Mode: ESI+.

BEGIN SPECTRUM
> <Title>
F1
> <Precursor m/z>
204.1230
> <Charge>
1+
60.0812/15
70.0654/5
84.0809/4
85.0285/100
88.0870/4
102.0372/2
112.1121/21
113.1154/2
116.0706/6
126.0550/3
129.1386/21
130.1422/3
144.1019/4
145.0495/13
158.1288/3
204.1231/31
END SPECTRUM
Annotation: [M]+ of C9H18NO4; a weak lead is Acetylcarnitine, CC(=O)OC(CC(=O)O)C[N+](C)(C)C or something close to it. Estimated probability 0.69. Eluted at 0.3 min.
Peaks: 204.1231 C9H18NO4+ (precursor); 145.0495 C6H9O4+; 116.0706 C5H10NO2+; 112.1121 C7H14N+; 85.0285 C4H5O2+; 70.0654 C4H8N+; 60.0812 C3H10N+
Ranked candidates for C9H18NO4 [M+H]+: Acetylcarnitine, CC(=O)OC(CC(=O)O)C[N+](C)(C)C: 0.30; none of these: 0.70

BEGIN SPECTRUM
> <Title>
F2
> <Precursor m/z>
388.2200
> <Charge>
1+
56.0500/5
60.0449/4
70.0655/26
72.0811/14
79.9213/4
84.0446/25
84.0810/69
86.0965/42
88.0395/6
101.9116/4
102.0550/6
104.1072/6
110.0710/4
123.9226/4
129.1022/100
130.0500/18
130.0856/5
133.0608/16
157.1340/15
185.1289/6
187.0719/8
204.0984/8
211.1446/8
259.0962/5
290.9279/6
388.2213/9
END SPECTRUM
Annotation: [M+H]+ of C16H29N5O6; a weak lead is Leu-Gln-Gln, CC(C)CC(N)C(=O)NC(CCC(N)=O)C(=O)NC(CCC(N)=O)C(=O)O or something close to it. This scan alone may not settle the call. Estimated probability 0.51. Eluted at 0.4 min.
Peaks: 388.2213 C16H30N5O6+ (precursor); 211.1446 C11H19N2O2+; 204.0984 C7H14N3O4+; 187.0719 C7H11N2O4+; 185.1289 C9H17N2O2+; 157.1340 C8H17N2O+; 133.0608 C4H9N2O3+; 130.0856 C6H12NO2+; 130.0500 C5H8NO3+; 129.1022 C6H13N2O+; 104.1072 C5H14NO+; 102.0550 C4H8NO2+; 88.0395 C3H6NO2+; 86.0965 C5H12N+; 84.0810 C5H10N+; 84.0446 C4H6NO+; 72.0811 C4H10N+; 70.0655 C4H8N+; 60.0449 C2H6NO+; 56.0500 C3H6N+
Ranked candidates for C16H29N5O6 [M+H]+: Leu-Gln-Gln, CC(C)CC(N)C(=O)NC(CCC(N)=O)C(=O)NC(CCC(N)=O)C(=O)O: 0.15; none of these: 0.85

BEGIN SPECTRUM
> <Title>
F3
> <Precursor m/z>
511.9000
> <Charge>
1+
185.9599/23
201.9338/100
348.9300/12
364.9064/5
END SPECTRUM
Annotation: Likely inorganic or metal-containing ion. Estimated probability 0.80. Eluted at 0.3 min.

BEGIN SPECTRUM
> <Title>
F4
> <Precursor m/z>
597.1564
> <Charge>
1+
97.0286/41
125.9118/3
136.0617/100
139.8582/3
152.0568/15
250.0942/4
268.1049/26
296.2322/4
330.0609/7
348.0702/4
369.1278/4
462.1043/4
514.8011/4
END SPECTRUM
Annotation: [M+H]+ of C20H25N10O10P; a weak lead is Nc1ncnc2c1ncn2C1OC(COP(=O)(O)OC2C(CO)OC(n3cnc4c(N)ncnc43)C2O)C(O)C1O or something close to it. Estimated probability 0.52. Eluted at 0.4 min.
Peaks: 462.1043 C16H17N9O6P+; 152.0568 C5H6N5O+; 136.0617 C5H6N5+; 97.0286 C5H5O2+
Ranked candidates for C20H25N10O10P [M+H]+: Nc1ncnc2c1ncn2C1OC(COP(=O)(O)OC2C(CO)OC(n3cnc4c(N)ncnc43)C2O)C(O)C1O: 0.32; Nc1ncnc2c1ncn2C1OC(COP(=O)(O)OC2C(O)C(CO)OC2n2cnc3c(N)ncnc32)C(O)C1O: 0.10; Nc1ncnc2c1ncn2C1OC(COP(=O)(O)OCC2OC(n3cnc4c(N)ncnc43)C(O)C2O)C(O)C1O: 0.04; COC1OC(n2cnc3c(N)ncnc32)C(O)C1OP(=O)(O)OCC1OC(n2cnc3c(N)ncnc32)C(O)C1O: 0.04; none of these: 0.50

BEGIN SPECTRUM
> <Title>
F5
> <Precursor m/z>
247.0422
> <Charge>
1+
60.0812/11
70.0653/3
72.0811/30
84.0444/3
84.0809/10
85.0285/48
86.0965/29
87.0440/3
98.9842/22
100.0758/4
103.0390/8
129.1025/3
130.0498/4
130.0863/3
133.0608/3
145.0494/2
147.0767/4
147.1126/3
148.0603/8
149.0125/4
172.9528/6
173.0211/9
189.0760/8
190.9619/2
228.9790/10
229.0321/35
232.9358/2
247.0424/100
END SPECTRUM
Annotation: Neutral losses: H2O to 229.0321. Small ions: 103.0390 C4H7O3+, 87.0440 C4H7O2+, 85.0285 C4H5O2+, 84.0444 C4H6NO+. Possible markers: 85.0285 (the acylcarnitine marker). Ranked ion formulas (unconfirmed): C5H15N2O5S2+, score 0.16. Eluted at 0.3 min.

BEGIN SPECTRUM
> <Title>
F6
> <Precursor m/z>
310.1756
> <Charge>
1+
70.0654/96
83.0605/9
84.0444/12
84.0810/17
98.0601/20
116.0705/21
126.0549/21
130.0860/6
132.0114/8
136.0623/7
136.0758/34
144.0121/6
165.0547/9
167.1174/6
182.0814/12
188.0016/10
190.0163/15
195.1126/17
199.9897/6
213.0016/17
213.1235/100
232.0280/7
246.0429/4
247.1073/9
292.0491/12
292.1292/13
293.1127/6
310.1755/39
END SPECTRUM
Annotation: [M+H]+ of C15H23N3O4; a weak lead is Pro-Pro-Pro, O=C(O)C1CCCN1C(=O)C1CCCN1C(=O)C1CCCN1 or something close to it. Estimated probability 0.69. Eluted at 0.4 min.
Peaks: 310.1755 C15H24N3O4+ (precursor); 247.1073 C13H15N2O3+; 213.1235 C10H17N2O3+; 195.1126 C10H15N2O2+; 182.0814 C9H12NO3+; 167.1174 C9H15N2O+; 165.0547 C9H9O3+; 136.0758 C8H10NO+; 130.0860 C6H12NO2+; 126.0549 C6H8NO2+; 116.0705 C5H10NO2+; 98.0601 C5H8NO+; 84.0810 C5H10N+; 84.0444 C4H6NO+; 83.0605 C4H7N2+; 70.0654 C4H8N+
Ranked candidates for C15H23N3O4 [M+H]+: Pro-Pro-Pro, O=C(O)C1CCCN1C(=O)C1CCCN1C(=O)C1CCCN1: 0.69; none of these: 0.31

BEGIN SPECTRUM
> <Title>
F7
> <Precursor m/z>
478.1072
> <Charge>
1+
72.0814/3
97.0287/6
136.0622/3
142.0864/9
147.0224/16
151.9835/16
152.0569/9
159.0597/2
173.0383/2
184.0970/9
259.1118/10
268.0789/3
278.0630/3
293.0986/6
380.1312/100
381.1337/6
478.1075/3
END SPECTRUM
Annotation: Neutral losses: H3PO4 to 380.1312. Small ions: 142.0864 C7H12NO2+, 97.0287 C5H5O2+. Eluted at 0.4 min.

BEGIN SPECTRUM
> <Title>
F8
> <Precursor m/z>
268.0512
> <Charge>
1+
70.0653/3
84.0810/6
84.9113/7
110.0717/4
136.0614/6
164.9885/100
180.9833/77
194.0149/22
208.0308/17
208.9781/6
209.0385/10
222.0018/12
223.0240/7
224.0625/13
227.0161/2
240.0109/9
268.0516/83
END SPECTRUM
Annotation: Likely Ergothioneine, C[N+](C)(C)C(Cc1cnc([S-])[nH]1)C(=O)O (C9H15N3O2S, [M+K]+). Another ion of the same compound would help confirm this. Estimated probability 0.72. Eluted at 0.3 min.
Peaks: 268.0516 C9H15KN3O2S+ (precursor); 224.0625 C8H15KN3S+; 208.9781 C6H6KN2O2S+ (*C(Cc1cnc([S-])[nH]1)C(=O)O); 208.0308 C7H11KN3S+; 194.0149 C6H9KN3S+; 180.9833 C5H6KN2OS+; 164.9885 C5H6KN2S+; 110.0717 C5H8N3+ histidine immonium; 84.0810 C5H10N+

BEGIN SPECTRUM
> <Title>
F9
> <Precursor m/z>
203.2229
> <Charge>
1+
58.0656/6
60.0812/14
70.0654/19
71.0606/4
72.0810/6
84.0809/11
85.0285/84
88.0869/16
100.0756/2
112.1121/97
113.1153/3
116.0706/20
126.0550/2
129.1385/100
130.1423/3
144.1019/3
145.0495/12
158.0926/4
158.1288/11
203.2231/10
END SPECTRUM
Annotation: Best structure, with high confidence: Spermine, NCCCNCCCCNCCCN (C10H26N4, [M+H]+). Much of the strong signal is not assigned to this ion. Eluted at 0.3 min.

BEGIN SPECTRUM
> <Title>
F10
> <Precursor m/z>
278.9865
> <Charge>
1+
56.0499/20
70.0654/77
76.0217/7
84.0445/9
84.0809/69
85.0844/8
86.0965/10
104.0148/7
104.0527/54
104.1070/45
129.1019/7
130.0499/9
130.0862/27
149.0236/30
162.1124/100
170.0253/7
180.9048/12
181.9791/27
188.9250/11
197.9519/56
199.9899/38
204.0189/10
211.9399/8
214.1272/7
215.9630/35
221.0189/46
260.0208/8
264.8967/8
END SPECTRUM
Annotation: Composition C6H12KN2O4S2+; not identified further. Likely class: Carboxylic acids and derivatives. Another ion of the same compound would help confirm this. Estimated probability 0.95. Eluted at 0.3 min.
Peaks: 180.9048 C4KNOS2+•; 130.0862 C6H12NO2+; 130.0499 C5H8NO3+; 104.0527 C4H10NS+; 86.0965 C5H12N+; 84.0809 C5H10N+; 84.0445 C4H6NO+; 76.0217 C2H6NS+; 70.0654 C4H8N+; 56.0499 C3H6N+

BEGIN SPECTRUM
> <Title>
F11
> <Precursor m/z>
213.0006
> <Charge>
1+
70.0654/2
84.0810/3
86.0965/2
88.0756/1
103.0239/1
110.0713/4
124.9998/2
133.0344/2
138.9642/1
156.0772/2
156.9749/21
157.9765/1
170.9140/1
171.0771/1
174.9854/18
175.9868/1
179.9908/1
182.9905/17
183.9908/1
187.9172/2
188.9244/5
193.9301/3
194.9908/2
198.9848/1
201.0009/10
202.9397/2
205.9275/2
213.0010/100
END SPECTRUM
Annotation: Neutral losses: H2O to 194.9908, CH2O to 182.9905. Eluted at 0.3 min.

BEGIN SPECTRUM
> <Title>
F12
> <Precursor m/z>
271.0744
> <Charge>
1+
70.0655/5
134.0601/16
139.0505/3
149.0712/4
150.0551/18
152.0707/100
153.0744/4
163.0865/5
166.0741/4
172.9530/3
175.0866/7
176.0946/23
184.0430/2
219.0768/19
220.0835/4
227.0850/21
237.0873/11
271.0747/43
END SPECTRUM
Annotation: [M+H]+ of C11H14N2O4S; best candidate, uncertain: Cc1ncc(CO)c(C2NC(C(=O)O)CS2)c1O. Estimated probability 0.55. Eluted at 0.4 min.
Peaks: 271.0747 C11H15N2O4S+ (precursor); 237.0873 C11H13N2O4+; 227.0850 C10H15N2O2S+; 219.0768 C11H11N2O3+; 176.0946 C10H12N2O+•; 175.0866 C10H11N2O+; 163.0865 C9H11N2O+; 152.0707 C8H10NO2+; 150.0551 C8H8NO2+; 149.0712 C8H9N2O+; 134.0601 C8H8NO+; 70.0655 C4H8N+
Ranked candidates for C11H14N2O4S [M+H]+: Cc1ncc(CO)c(C2NC(C(=O)O)CS2)c1O: 0.55; Cc1ncc(CO)c(C=NC(CS)C(=O)O)c1O (in silico): 0.07; none of these: 0.38

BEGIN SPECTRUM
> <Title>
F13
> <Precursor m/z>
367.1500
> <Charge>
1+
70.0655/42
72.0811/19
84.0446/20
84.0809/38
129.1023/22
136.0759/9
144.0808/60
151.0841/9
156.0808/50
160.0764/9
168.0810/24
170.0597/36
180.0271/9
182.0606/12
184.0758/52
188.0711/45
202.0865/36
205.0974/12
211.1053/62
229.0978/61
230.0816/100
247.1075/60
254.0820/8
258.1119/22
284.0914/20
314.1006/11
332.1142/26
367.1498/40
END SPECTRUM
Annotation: Possibly a dimer of the ion at 184.0758. Neutral losses: H2O + NH3 to 332.1142, C6H10O5 to 205.0974. Ranked ion formulas (unconfirmed): C17H23N2O7+, score 0.91. The first would be C17H22N2O7 as [M+H]+. If C17H23N2O7+: fragments: 332.1142 C17H18NO6+, 284.0914 C16H14NO4+, 258.1119 C15H16NO3+, 254.0820 C15H12NO3+, 247.1075 C13H15N2O3+, 230.0816 C13H12NO3+, 229.0978 C13H13N2O2+, 205.0974 C11H13N2O2+, 202.0865 C12H12NO2+, 188.0711 C11H10NO2+, 184.0758 C12H10NO+, 182.0606 C12H8NO+, 170.0597 C11H8NO+, 168.0810 C12H10N+, 160.0764 C10H10NO+, 156.0808 C11H10N+, 144.0808 C10H10N+, 136.0759 C8H10NO+, 129.1023 C6H13N2O+, 84.0809 C5H10N+, 84.0446 C4H6NO+, 72.0811 C4H10N+, 70.0655 C4H8N+. Eluted at 0.4 min.

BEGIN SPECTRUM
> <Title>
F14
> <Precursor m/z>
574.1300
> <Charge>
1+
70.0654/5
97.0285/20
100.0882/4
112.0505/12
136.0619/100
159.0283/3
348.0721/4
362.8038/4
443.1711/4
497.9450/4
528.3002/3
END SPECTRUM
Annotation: C19H25N7O12P+; most likely C19H24N7O12P as [M+H]+. No structure assigned. Estimated probability 0.98. Eluted at 0.4 min.
Peaks: 136.0619 C5H6N5+; 112.0505 C4H6N3O+; 97.0285 C5H5O2+; 70.0654 C4H8N+
Ranked candidates for C19H24N7O12P [M+H]+: Nc1ncnc2c1ncn2C1OC(CO)C(OP(=O)(O)OCC2OC(n3ccc(=O)[nH]c3=O)C(O)C2O)C1O: 0.25; Uridylyladenosine, Nc1ncnc2c1ncn2C1OC(COP(=O)(O)OC2C(CO)OC(n3ccc(=O)[nH]c3=O)C2O)C(O)C1O: 0.17; none of these: 0.58

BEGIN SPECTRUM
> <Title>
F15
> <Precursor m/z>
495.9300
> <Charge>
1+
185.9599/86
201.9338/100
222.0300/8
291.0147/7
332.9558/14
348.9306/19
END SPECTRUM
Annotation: Likely inorganic or metal-containing ion. Estimated probability 0.80. Eluted at 0.3 min.

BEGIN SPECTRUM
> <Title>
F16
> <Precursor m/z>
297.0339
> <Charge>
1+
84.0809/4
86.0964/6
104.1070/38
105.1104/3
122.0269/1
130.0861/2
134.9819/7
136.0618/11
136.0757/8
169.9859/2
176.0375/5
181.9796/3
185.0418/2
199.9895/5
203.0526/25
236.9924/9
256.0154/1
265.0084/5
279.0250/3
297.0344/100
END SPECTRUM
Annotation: Neutral losses: CH4O to 265.0084, C6H10O5 to 134.9819. Small ions: 86.0964 C5H12N+, 84.0809 C5H10N+. Eluted at 0.3 min.

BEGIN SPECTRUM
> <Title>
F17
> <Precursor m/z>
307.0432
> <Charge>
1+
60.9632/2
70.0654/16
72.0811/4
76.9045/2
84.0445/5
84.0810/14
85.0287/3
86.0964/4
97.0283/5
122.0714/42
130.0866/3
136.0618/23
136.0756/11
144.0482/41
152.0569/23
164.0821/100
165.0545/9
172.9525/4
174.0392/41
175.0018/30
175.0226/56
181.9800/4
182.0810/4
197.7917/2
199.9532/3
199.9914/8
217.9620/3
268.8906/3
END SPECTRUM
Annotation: Tentative composition C10H12KN4O5+. Another ion of the same compound would help confirm this. Estimated probability 0.50. Eluted at 0.3 min.
Peaks: 182.0810 C9H12NO3+; 175.0018 C5H4KN4O+; 174.0392 C6H8NO5+; 164.0821 C8H10N3O+; 136.0756 C8H10NO+; 122.0714 C6H8N3+; 97.0283 C5H5O2+; 84.0810 C5H10N+; 84.0445 C4H6NO+; 70.0654 C4H8N+

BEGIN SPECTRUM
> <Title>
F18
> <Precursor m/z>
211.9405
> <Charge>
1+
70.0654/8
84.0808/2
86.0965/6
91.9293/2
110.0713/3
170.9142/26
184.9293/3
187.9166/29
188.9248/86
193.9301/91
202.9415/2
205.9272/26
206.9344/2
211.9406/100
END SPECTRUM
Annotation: Likely inorganic or metal-containing ion. Estimated probability 0.80. Eluted at 0.4 min.

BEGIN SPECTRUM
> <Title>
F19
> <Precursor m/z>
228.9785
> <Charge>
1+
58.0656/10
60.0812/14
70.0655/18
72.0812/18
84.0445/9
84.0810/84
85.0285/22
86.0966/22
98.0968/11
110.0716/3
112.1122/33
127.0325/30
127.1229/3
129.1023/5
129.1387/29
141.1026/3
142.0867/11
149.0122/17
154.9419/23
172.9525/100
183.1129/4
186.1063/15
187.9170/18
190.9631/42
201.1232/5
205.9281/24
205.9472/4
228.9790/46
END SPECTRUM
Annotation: Likely inorganic or metal-containing ion. This scan alone may not settle the call. Estimated probability 0.78. Eluted at 0.5 min.

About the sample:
Organism or sample type: Mus musculus
Acquired on: Q Exactive
Extract: methanol-water (1:1)
Material: jejunum
Method: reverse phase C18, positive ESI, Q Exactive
Title: ABX 3D Mouse Plates 1-16
